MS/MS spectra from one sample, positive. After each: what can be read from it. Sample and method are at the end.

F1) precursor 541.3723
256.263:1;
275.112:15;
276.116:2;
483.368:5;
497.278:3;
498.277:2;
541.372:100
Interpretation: Ion formula C28H54NaO8+; adduct and structure open. tR 456 s.

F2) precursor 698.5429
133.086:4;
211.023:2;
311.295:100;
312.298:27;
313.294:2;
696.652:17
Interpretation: [M+NH4]+ of C36H72O11; a weak lead is CCCCCCCCCCCCCCCCCC(=O)OCCOCCOCCOCCOCCOCCOCCOCCOCCO or something close to it. Estimated probability 0.68. tR 458 s.
Ranked candidates for C36H72O11 [M+NH4]+: CCCCCCCCCCCCCCCCCC(=O)OCCOCCOCCOCCOCCOCCOCCOCCOCCO: 0.68; not listed: 0.32

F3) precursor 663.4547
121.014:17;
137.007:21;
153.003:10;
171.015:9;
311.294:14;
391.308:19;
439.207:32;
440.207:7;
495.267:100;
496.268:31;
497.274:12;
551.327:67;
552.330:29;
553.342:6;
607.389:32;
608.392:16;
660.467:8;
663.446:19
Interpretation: Main product ions: 551.327 C34H48O4P+, 495.267 C30H40O4P+. [M+H]+ of C42H63O4P, probably Tris(2,4-di-tert-butylphenyl)phosphate, CC(C)(C)c1ccc(OP(=O)(Oc2ccc(C(C)(C)C)cc2C(C)(C)C)Oc2ccc(C(C)(C)C)cc2C(C)(C)C)c(C(C)(C)C)c1. tR 465 s.

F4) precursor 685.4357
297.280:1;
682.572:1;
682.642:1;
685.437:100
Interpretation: Ion formula C42H63NaO4P+; adduct and structure open. This ion alone may not settle the call. tR 469 s.

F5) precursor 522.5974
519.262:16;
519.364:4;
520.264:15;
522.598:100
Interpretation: Tentative composition C36H76N+. tR 470 s.

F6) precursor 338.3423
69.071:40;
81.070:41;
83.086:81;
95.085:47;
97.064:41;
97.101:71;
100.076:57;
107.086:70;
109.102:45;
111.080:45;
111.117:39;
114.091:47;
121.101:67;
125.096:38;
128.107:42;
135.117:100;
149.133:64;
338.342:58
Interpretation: Peaks explained: 135.117 C10H15+, 97.101 C7H13+, 83.086 C6H11+. Ion C22H44NO+, likely [M+H]+ of C22H43NO; structure open. Estimated probability 0.96. tR 475 s.

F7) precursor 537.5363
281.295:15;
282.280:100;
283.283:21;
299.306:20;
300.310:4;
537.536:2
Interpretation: Fragment formulas: 299.306 C18H39N2O+, 282.280 C18H36NO+. [M+H]+ of C34H68N2O2; a weak lead is N-[2-(hexadecanoylamino)ethyl]hexadecanamide, CCCCCCCCCCCCCCCC(=O)NCCNC(=O)CCCCCCCCCCCCCCC or something close to it. Estimated probability 0.68. tR 485 s.
Ranked candidates for C34H68N2O2 [M+H]+: N-[2-(hexadecanoylamino)ethyl]hexadecanamide, CCCCCCCCCCCCCCCC(=O)NCCNC(=O)CCCCCCCCCCCCCCC: 0.68; not listed: 0.32

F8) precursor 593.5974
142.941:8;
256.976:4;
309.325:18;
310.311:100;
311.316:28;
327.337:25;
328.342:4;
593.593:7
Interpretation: [M+H]+ of C38H76N2O2; a weak lead is CCCCCCCCCCCCCCCCCC(=O)NCCNC(=O)CCCCCCCCCCCCCCCCC or something close to it. A better scan would help confirm this. Estimated probability 0.69. tR 486 s.
Ranked candidates for C38H76N2O2 [M+H]+: CCCCCCCCCCCCCCCCCC(=O)NCCNC(=O)CCCCCCCCCCCCCCCCC: 0.69; N-(2-aminoethyl)-N-octadecanoyloctadecanamide, CCCCCCCCCCCCCCCCCC(=O)N(CCN)C(=O)CCCCCCCCCCCCCCCCC: 0.04; not listed: 0.27
